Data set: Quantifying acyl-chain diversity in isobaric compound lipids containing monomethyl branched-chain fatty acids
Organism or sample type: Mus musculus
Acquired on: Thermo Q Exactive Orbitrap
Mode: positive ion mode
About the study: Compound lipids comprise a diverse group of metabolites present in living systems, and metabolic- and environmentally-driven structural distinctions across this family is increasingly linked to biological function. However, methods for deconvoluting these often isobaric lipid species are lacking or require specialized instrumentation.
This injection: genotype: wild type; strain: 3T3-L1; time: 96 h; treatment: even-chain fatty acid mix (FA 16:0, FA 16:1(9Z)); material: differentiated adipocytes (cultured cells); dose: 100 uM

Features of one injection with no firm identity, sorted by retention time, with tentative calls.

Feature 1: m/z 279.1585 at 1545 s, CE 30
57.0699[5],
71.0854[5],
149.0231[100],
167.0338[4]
Tentatively MEHP, CCCCC(CC)COC(=O)c1ccccc1C(=O)O (C16H22O4, [M+H]+). Class: Benzene and substituted derivatives.
Peak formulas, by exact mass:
- 57.0699 C4H9+
- 71.0854 C5H11+
- 149.0231 C8H5O3+
Candidates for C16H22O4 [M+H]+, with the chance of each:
- MEHP, CCCCC(CC)COC(=O)c1ccccc1C(=O)O: 0.67
- Octyl hydrogen phthalate, CCCCCCCCOC(=O)c1ccccc1C(=O)O: 0.04
- something else: 0.29

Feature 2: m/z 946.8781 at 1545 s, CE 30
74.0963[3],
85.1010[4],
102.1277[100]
Best ion formula, uncertain: C60H116NO6+.

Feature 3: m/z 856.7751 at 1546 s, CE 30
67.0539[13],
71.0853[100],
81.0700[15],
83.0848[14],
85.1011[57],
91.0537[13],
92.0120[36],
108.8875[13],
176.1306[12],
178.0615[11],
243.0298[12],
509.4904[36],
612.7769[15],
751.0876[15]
Best ion formula, uncertain: C55H102NO5+. A better scan would help confirm this.
Peak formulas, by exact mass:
- 67.0539 C5H7+
- 71.0853 C5H11+
- 81.0700 C6H9+
- 83.0848 C6H11+
- 85.1011 C6H13+
- 91.0537 C7H7+
- 178.0615 C10H10O3+•
- 509.4904 C33H65O3+

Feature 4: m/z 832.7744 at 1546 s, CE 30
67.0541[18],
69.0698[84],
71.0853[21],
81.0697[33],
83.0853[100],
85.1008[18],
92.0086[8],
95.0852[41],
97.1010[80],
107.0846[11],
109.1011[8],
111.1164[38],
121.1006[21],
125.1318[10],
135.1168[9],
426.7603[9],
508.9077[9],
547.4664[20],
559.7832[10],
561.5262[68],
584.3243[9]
Likely formula C53H98O5 ([M+NH4]+, ion C53H102NO5+). Class: Glycerolipids.
Peak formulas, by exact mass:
- 67.0541 C5H7+
- 69.0698 C5H9+
- 71.0853 C5H11+
- 81.0697 C6H9+
- 83.0853 C6H11+
- 85.1008 C6H13+
- 95.0852 C7H11+
- 97.1010 C7H13+
- 107.0846 C8H11+
- 109.1011 C8H13+
- 111.1164 C8H15+
- 121.1006 C9H13+
- 125.1318 C9H17+
- 135.1168 C10H15+

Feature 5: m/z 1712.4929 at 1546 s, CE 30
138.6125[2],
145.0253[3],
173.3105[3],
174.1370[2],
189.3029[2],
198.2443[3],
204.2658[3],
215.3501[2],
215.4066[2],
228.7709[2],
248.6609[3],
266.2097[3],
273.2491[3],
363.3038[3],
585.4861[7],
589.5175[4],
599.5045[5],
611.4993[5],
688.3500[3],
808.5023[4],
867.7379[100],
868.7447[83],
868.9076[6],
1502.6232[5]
The ion is C108H200NaO12+. This ion alone may not settle the call. Some main peaks are unassigned, so the spectrum may be mixed.

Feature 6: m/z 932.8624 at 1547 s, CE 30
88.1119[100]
Best ion formula, uncertain: C59H114NO6+.

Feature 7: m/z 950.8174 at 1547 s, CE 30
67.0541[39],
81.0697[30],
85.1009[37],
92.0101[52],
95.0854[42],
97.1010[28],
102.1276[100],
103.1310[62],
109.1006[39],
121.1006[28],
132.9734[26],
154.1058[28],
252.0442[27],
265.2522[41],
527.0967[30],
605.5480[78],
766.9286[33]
Best ion formula, uncertain: C61H108NO6+.
Peak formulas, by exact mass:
- 67.0541 C5H7+
- 81.0697 C6H9+
- 85.1009 C6H13+
- 95.0854 C7H11+
- 97.1010 C7H13+
- 109.1006 C8H13+
- 121.1006 C9H13+
- 265.2522 C18H33O+
- 605.5480 C39H73O4+

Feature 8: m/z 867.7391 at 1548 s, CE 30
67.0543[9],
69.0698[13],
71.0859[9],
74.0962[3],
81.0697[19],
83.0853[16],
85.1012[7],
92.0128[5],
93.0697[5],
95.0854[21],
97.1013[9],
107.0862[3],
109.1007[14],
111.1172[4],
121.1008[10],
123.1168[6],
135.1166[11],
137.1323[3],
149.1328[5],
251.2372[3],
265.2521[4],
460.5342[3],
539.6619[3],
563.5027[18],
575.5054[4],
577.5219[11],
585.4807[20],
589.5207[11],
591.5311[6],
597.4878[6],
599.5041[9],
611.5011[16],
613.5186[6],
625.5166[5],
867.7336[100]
Fragments with one fitting formula: 137.1323 C10H17+, 135.1166 C10H15+, 123.1168 C9H15+, 121.1008 C9H13+, 109.1007 C8H13+, 97.1013 C7H13+, 95.0854 C7H11+, 93.0697 C7H9+, 85.1012 C6H13+, 83.0853 C6H11+, 81.0697 C6H9+, 74.0962 C4H12N+, 71.0859 C5H11+, 69.0698 C5H9+, 67.0543 C5H7+. Formula: undetermined. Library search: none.

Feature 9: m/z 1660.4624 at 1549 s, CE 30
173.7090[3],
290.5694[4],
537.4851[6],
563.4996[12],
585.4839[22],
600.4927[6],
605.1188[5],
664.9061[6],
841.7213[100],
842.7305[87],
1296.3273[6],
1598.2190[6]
Best ion formula, uncertain: C104H196NaO12+. This ion alone may not settle the call. Some main peaks are unassigned, so the spectrum may be mixed.

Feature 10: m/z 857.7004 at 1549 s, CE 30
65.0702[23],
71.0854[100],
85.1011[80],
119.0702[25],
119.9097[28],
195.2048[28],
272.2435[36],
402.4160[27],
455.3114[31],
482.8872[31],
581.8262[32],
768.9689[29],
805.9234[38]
The ion is C52H98KO6+. This ion alone may not settle the call. Some main peaks are unassigned, so the spectrum may be mixed.

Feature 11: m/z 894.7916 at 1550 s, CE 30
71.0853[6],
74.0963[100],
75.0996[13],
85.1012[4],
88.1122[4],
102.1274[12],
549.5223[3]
Fragments with one fitting formula: 102.1274 C6H16N+, 74.0963 C4H12N+, 71.0853 C5H11+. Formula: undetermined. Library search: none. The spectrum may be mixed.

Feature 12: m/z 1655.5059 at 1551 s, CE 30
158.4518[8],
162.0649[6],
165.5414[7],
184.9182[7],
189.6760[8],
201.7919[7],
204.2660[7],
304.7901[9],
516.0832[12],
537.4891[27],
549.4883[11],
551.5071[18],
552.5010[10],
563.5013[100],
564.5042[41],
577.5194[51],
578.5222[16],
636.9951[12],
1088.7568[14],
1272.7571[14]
Best ion formula, uncertain: C104H200NO12+. This ion alone may not settle the call. Some main peaks are unassigned, so the spectrum may be mixed.

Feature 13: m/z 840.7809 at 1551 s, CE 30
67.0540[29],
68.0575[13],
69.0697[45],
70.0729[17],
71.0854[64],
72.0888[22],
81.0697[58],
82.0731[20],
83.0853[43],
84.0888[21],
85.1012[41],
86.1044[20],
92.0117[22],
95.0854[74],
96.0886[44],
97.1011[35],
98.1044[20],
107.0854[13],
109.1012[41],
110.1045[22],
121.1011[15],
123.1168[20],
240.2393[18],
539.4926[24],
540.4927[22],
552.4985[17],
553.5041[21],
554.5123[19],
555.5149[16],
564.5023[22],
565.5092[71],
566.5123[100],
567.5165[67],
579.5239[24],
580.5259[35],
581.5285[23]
Fragments with one fitting formula: 123.1168 C9H15+, 121.1011 C9H13+, 109.1012 C8H13+, 107.0854 C8H11+, 97.1011 C7H13+, 95.0854 C7H11+, 85.1012 C6H13+, 83.0853 C6H11+, 81.0697 C6H9+, 71.0854 C5H11+, 69.0697 C5H9+, 67.0540 C5H7+. Formula: undetermined. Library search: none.

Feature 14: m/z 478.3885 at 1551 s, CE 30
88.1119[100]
Best ion formula, uncertain: C29H52NO4+. Class: Steroids and steroid derivatives. A better scan would help confirm this.
Peak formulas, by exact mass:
- 88.1119 C5H14N+

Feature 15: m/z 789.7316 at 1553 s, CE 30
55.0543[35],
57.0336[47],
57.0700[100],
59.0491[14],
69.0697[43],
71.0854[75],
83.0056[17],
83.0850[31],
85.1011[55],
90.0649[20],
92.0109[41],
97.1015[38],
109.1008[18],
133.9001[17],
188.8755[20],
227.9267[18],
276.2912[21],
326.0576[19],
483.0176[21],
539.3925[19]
Best ion formula, uncertain: C51H97O5+.
Peak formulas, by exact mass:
- 55.0543 C4H7+
- 57.0336 C3H5O+
- 57.0700 C4H9+
- 59.0491 C3H7O+
- 69.0697 C5H9+
- 71.0854 C5H11+
- 83.0850 C6H11+
- 85.1011 C6H13+
- 97.1015 C7H13+
- 109.1008 C8H13+

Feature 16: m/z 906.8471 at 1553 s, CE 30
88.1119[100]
Best ion formula, uncertain: C57H112NO6+. A better scan would help confirm this.
